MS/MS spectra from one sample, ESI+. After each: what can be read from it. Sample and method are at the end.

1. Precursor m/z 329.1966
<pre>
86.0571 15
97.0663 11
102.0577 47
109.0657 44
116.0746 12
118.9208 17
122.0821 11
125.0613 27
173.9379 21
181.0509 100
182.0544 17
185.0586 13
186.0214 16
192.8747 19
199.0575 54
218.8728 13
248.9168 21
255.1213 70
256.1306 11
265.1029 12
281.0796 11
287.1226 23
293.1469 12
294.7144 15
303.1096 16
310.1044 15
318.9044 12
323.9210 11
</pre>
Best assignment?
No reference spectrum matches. No formula scored well. Retention 220 s.

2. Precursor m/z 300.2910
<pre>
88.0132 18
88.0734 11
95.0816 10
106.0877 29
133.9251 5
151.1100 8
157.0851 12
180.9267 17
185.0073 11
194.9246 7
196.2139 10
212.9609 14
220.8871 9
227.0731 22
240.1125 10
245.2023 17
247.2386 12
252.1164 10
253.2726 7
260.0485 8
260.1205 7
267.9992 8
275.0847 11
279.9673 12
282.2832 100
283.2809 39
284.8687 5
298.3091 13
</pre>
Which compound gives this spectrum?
C18H38NO2+; most likely C18H37NO2 as [M+H]+. No structure assigned. Much of the strong signal is not assigned to this ion. Retention 218 s.

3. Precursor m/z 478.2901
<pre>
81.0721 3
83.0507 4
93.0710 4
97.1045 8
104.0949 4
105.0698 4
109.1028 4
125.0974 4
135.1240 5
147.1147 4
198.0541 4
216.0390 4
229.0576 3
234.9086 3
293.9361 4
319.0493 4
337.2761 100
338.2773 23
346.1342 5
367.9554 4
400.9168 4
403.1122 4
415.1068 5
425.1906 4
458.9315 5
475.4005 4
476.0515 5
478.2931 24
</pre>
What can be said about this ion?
Tentative composition C23H45NO7P+. Class: Glycerophospholipids. (p = 0.65). Retention 221 s.
Annotated peaks: 337.2761: C21H37O3+ loss of C2H8NO4P; 478.2931: C23H45NO7P+ precursor

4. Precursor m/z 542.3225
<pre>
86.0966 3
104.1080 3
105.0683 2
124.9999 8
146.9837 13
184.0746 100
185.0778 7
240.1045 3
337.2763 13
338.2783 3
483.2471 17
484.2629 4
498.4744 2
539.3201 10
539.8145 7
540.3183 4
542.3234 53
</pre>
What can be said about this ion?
Tentative composition C26H50NNaO7P+. Class: Glycerophospholipids. (p = 0.87). Retention 225 s.
Annotated peaks: 337.2763: C21H37O3+; 483.2471: C23H41NaO7P+ loss of C3H9N

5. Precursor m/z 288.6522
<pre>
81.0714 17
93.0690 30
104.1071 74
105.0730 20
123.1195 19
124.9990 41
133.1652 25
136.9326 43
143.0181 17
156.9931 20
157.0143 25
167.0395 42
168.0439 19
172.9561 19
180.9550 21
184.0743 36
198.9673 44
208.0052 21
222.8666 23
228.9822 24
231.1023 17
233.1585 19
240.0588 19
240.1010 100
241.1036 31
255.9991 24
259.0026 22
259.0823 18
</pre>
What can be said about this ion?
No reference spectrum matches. No formula scored well. Retention 234 s.

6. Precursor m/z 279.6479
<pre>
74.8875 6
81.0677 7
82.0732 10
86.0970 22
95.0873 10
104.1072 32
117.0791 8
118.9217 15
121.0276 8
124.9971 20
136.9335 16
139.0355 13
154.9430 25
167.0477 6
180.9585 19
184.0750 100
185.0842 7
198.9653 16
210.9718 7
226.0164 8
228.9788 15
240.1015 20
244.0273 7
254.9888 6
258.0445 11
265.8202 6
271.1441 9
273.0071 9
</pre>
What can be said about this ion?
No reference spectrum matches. No formula scored well. Retention 231 s.

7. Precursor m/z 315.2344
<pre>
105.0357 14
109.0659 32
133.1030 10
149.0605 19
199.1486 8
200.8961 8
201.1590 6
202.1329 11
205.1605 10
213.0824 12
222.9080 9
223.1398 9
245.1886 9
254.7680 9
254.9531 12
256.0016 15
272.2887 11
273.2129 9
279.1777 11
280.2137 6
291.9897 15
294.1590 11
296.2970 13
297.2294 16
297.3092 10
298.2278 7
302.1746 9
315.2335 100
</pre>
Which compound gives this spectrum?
Tentative composition C21H31O2+. This scan alone may not settle the call. Retention 224 s.

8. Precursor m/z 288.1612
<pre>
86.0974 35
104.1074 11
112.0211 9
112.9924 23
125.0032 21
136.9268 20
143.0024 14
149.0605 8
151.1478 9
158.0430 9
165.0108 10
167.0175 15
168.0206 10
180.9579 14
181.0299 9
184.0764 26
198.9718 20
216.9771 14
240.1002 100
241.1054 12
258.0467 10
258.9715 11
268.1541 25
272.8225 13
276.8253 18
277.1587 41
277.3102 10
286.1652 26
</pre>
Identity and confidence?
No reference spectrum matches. No formula scored well. Retention 239 s.

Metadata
Sample origin: Mus musculus
Mass spectrometer: Bruker impact HD (Q-TOF)
Preparation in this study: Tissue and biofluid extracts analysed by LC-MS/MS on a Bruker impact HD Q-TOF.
Treatment: poly(I:C) (maternal immune stimulation)
Material: serum
Time: embryonic day 17.5
Title: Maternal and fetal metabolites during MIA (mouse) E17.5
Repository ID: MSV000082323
